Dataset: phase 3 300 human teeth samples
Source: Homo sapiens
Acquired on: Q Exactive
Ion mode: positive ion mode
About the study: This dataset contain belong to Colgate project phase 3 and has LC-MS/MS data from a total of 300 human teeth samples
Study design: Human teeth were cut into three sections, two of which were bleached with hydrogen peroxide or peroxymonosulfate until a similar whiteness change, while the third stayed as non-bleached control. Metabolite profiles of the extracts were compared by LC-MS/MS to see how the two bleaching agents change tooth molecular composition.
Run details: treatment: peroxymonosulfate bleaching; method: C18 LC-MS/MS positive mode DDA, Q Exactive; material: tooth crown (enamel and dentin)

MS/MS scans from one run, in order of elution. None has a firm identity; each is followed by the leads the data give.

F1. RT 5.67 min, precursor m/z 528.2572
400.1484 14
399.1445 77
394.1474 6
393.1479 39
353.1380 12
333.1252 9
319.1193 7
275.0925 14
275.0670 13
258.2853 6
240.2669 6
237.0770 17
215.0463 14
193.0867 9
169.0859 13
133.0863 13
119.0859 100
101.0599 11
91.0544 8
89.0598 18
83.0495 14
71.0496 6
By mass alone: 133.0863 C6H13O3+, 119.0859 C9H11+, 101.0599 C5H9O2+, 91.0544 C7H7+, 89.0598 C4H9O2+, 83.0495 C5H7O+, 71.0496 C4H7O+.

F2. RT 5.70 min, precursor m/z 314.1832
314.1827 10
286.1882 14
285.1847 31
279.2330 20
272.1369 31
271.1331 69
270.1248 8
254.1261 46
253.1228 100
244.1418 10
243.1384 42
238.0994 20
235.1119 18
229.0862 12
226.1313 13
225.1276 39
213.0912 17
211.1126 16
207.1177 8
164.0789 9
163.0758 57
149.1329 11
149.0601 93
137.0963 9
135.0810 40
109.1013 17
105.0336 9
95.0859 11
Ion C20H25O3+, likely [M+H]+ of C20H24O3; structure open. What was isolated is the M+1 isotope of that ion. (p = 0.72)

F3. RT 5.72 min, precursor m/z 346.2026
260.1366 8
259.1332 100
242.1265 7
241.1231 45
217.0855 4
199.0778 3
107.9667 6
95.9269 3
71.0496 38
Best ion formula, uncertain: C20H28NO4+. (p = 0.62).
Chance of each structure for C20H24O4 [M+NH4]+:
  (4-butanoyloxy-2,3-dimethylnaphthalen-1-yl) butanoate, CCCC(=O)Oc1c(C)c(C)c(OC(=O)CCC)c2ccccc12: 0.07
  Cc1c(C)c(OC(=O)C(C)C)c2ccccc2c1OC(=O)C(C)C: 0.06
  CCc1cc(OC(=O)C(C)C)c2ccccc2c1OC(=O)C(C)C: 0.03
  none of these: 0.84
Peaks:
  71.0496 C4H7O+
  241.1231 C16H17O2+
  259.1332 C16H19O3+ (loss of C4H9NO)

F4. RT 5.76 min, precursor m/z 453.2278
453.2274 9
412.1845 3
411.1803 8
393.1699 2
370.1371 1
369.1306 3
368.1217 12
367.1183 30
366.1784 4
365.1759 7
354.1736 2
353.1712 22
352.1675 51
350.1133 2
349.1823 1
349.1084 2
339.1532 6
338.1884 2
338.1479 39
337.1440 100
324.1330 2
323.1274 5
Ion C27H33O6+, likely [M+H]+ of C27H32O6; structure open. (p = 0.89).
Peaks:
  323.1274 C20H19O4+
  337.1440 C21H21O4+
  352.1675 C22H24O4+•
  365.1759 C23H25O4+ (loss of C4H8O2)
  367.1183 C21H19O6+ (loss of C6H14)
  411.1803 C24H27O6+ (loss of C3H6)
  453.2274 C27H33O6+ precursor

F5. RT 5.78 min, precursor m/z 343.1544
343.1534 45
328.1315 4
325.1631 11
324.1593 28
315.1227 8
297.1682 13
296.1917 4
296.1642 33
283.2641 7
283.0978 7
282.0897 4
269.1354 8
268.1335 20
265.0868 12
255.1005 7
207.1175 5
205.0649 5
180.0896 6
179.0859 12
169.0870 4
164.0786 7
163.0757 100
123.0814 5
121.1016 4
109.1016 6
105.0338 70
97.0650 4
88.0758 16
Likely Di(propylene glycol) dibenzoate, CC(COCC(C)OC(=O)c1ccccc1)OC(=O)c1ccccc1 or a close isomer (C20H22O5, [M+H]+). A better scan would help confirm this. (p = 0.75).
Chance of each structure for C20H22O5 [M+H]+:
  Di(propylene glycol) dibenzoate, CC(COCC(C)OC(=O)c1ccccc1)OC(=O)c1ccccc1: 0.45
  2-(2-benzoyloxypropoxy)propyl benzoate, CC(COC(=O)c1ccccc1)OCC(C)OC(=O)c1ccccc1: 0.16
  3-(3-benzoyloxypropoxy)propyl benzoate, O=C(OCCCOCCCOC(=O)c1ccccc1)c1ccccc1: 0.07
  1-(1-benzoyloxypropoxy)propyl benzoate, CCC(OC(=O)c1ccccc1)OC(CC)OC(=O)c1ccccc1: 0.05
  none of these: 0.27
Peaks:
  97.0650 C6H9O+
  105.0338 C7H5O+
  109.1016 C8H13+
  121.1016 C9H13+
  163.0757 C10H11O2+
  169.0870 C9H13O3+
  179.0859 C14H11+
  207.1175 C16H15+
  265.0868 C17H13O3+ (loss of C3H10O2)
  283.0978 C17H15O4+ (loss of C3H8O)
  315.1227 C18H19O5+ (loss of C2H4)
  343.1534 C20H23O5+ precursor

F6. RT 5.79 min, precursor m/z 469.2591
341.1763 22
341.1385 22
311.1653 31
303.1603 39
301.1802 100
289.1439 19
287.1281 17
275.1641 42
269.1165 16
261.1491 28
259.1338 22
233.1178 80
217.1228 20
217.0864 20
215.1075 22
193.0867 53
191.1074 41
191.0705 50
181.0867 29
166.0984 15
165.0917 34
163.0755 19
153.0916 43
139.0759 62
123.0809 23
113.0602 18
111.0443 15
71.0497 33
Ion C28H37O6+, likely [M+H]+ of C28H36O6; structure open. A better scan would help confirm this. (p = 0.76).
Peaks:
  71.0497 C4H7O+
  111.0443 C6H7O2+
  113.0602 C6H9O2+
  139.0759 C8H11O2+
  153.0916 C9H13O2+
  163.0755 C10H11O2+
  165.0917 C10H13O2+
  166.0984 C10H14O2+•
  181.0867 C10H13O3+
  191.0705 C11H11O3+
  191.1074 C12H15O2+
  193.0867 C11H13O3+
  215.1075 C14H15O2+
  217.0864 C13H13O3+
  217.1228 C14H17O2+
  233.1178 C14H17O3+
  259.1338 C16H19O3+
  261.1491 C16H21O3+
  275.1641 C17H23O3+
  287.1281 C17H19O4+
  289.1439 C17H21O4+
  301.1802 C19H25O3+
  303.1603 C18H23O4+
  311.1653 C20H23O3+
  341.1385 C20H21O5+
  341.1763 C21H25O4+

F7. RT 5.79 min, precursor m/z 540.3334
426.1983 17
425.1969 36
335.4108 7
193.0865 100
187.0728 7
Ranked ion formulas (unconfirmed): C27H51NNaO6S+ 0.12.

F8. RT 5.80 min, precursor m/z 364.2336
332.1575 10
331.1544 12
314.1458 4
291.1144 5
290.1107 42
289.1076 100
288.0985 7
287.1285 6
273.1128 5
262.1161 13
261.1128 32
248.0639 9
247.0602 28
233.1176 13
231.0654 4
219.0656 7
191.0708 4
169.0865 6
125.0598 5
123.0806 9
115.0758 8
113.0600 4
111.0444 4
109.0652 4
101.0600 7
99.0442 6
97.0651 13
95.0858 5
Best ion formula, uncertain: C17H34NO7+. A better scan would help confirm this. Some main peaks are unassigned, so the spectrum may be mixed.

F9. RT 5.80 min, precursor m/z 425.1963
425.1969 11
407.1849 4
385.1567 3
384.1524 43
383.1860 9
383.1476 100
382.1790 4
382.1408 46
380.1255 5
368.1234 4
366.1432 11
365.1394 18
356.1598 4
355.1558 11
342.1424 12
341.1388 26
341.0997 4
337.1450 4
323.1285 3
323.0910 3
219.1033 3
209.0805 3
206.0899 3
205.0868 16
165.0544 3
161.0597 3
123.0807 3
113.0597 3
Best ion formula, uncertain: C25H29O6+.

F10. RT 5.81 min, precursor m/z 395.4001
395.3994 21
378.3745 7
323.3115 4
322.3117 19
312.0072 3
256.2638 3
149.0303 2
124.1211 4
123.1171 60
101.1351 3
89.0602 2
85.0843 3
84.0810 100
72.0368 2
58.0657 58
[M+H]+ of C25H50N2O; a weak lead is N-(2,2,6,6-tetramethylpiperidin-4-yl)hexadecanamide, CCCCCCCCCCCCCCCC(=O)NC1CC(C)(C)NC(C)(C)C1 or something close to it. (p = 0.70).
Chance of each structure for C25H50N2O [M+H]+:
  N-(2,2,6,6-tetramethylpiperidin-4-yl)hexadecanamide, CCCCCCCCCCCCCCCC(=O)NC1CC(C)(C)NC(C)(C)C1: 0.70
  none of these: 0.30
Peaks:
  58.0657 C3H8N+
  84.0810 C5H10N+
  123.1171 C9H15+
  322.3117 C21H40NO+ (loss of C4H11N)
  378.3745 C25H48NO+ (loss of NH3)
  395.3994 C25H51N2O+ precursor

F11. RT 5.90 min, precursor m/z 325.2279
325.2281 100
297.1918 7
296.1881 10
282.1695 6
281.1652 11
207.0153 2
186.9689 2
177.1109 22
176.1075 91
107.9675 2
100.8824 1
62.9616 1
Composition C21H29N2O+; not identified further. Class: Benzene and substituted derivatives. A better scan would help confirm this. (p = 0.98).
Peaks:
  176.1075 C11H14NO+
  281.1652 C18H21N2O+ (loss of C3H8)
  296.1881 C19H24N2O+•
  325.2281 C21H29N2O+ precursor

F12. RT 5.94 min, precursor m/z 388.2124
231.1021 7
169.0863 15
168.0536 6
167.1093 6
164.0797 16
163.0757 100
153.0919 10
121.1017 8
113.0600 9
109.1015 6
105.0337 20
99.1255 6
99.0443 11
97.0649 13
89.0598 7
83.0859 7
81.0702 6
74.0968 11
Best ion formula, uncertain: C22H30NO5+. (p = 0.90).
Peaks:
  81.0702 C6H9+
  83.0859 C6H11+
  97.0649 C6H9O+
  99.0443 C5H7O2+
  105.0337 C7H5O+
  109.1015 C8H13+
  113.0600 C6H9O2+
  121.1017 C9H13+
  153.0919 C9H13O2+
  163.0757 C10H11O2+
  169.0863 C9H13O3+
  231.1021 C14H15O3+

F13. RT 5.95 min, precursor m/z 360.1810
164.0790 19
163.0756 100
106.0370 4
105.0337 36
[M+NH4]+ of C20H22O5; best candidate, uncertain: Di(propylene glycol) dibenzoate, CC(COCC(C)OC(=O)c1ccccc1)OC(=O)c1ccccc1. Class: Benzene and substituted derivatives. (p = 0.63).
Chance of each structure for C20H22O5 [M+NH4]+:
  Di(propylene glycol) dibenzoate, CC(COCC(C)OC(=O)c1ccccc1)OC(=O)c1ccccc1: 0.63
  2-(2-benzoyloxypropoxy)propyl benzoate, CC(COC(=O)c1ccccc1)OCC(C)OC(=O)c1ccccc1: 0.14
  2-(1-benzoyloxypropan-2-yloxy)propyl benzoate, CC(COC(=O)c1ccccc1)OC(C)COC(=O)c1ccccc1: 0.06
  3-(3-benzoyloxypropoxy)propyl benzoate, O=C(OCCCOCCCOC(=O)c1ccccc1)c1ccccc1: 0.04
  none of these: 0.13
Peaks:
  105.0337 C7H5O+
  163.0756 C10H11O2+

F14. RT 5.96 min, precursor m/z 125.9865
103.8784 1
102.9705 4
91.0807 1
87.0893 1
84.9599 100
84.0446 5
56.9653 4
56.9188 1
Likely calcium adduct ion: CaC3H4NO2+. (p = 0.65)

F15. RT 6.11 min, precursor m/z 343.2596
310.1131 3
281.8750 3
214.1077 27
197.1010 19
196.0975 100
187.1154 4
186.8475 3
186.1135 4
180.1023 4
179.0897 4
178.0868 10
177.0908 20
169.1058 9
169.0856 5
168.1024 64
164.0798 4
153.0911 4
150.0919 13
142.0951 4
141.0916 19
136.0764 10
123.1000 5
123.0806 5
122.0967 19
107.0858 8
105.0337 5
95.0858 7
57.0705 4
Ion C18H35N2O4+, likely [M+NH4]+ of C18H31NO4; structure open. (p = 0.96).
Peaks:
  57.0705 C4H9+
  95.0858 C7H11+
  105.0337 C7H5O+
  107.0858 C8H11+
  122.0967 C8H12N+
  136.0764 C8H10NO+
  141.0916 C8H13O2+
  150.0919 C9H12NO+
  168.1024 C9H14NO2+
  169.0856 C9H13O3+
  177.0908 C11H13O2+
  178.0868 C10H12NO2+
  180.1023 C10H14NO2+
  214.1077 C10H16NO4+

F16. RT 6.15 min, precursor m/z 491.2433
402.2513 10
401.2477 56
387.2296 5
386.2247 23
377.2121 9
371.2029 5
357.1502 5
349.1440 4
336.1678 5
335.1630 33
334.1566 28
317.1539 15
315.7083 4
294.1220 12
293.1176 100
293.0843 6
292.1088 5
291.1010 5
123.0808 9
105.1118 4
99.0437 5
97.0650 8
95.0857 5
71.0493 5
Best ion formula, uncertain: C30H35O6+. (p = 0.64).
Peaks:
  71.0493 C4H7O+
  95.0857 C7H11+
  97.0650 C6H9O+
  99.0437 C5H7O2+
  293.1176 C19H17O3+
  317.1539 C22H21O2+
  334.1566 C22H22O3+•
  349.1440 C22H21O4+
  357.1502 C24H21O3+
  371.2029 C26H27O2+
  377.2121 C25H29O3+
  386.2247 C27H30O2+•
  401.2477 C28H33O2+ (loss of C2H2O4)

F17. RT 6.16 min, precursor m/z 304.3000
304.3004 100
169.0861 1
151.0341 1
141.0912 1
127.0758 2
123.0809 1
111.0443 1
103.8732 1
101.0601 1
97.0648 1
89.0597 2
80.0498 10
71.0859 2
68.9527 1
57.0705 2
Composition C21H38N+; not identified further. Class: Pyridines and derivatives. A better scan would help confirm this. (p = 0.97).
Peaks:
  57.0705 C4H9+
  71.0859 C5H11+
  80.0498 C5H6N+
  304.3004 C21H38N+ precursor

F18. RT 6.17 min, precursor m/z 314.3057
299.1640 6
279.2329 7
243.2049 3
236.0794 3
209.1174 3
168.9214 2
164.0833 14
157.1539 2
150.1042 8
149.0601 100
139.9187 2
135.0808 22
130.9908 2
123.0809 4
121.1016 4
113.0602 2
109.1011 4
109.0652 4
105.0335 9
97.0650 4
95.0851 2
Composition C19H40NO2+; not identified further. A better scan would help confirm this.

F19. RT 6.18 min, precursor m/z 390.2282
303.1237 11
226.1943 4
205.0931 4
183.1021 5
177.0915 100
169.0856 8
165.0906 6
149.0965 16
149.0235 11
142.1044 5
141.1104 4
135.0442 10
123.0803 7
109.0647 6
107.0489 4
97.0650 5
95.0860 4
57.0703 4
Best ion formula, uncertain: C22H32NO5+. (p = 0.54).
Chance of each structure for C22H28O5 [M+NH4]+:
  Pyrethrin II, C=CC=CCC1=C(C)C(OC(=O)C2C(C=C(C)C(=O)OC)C2(C)C)CC1=O: 0.14
  none of these: 0.86
Peaks:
  57.0703 C4H9+
  95.0860 C7H11+
  97.0650 C6H9O+
  107.0489 C7H7O+
  109.0647 C7H9O+
  135.0442 C8H7O2+
  149.0235 C8H5O3+
  149.0965 C10H13O+
  165.0906 C10H13O2+
  169.0856 C9H13O3+
  177.0915 C11H13O2+
  183.1021 C10H15O3+
  303.1237 C17H19O5+ (loss of C5H13N)
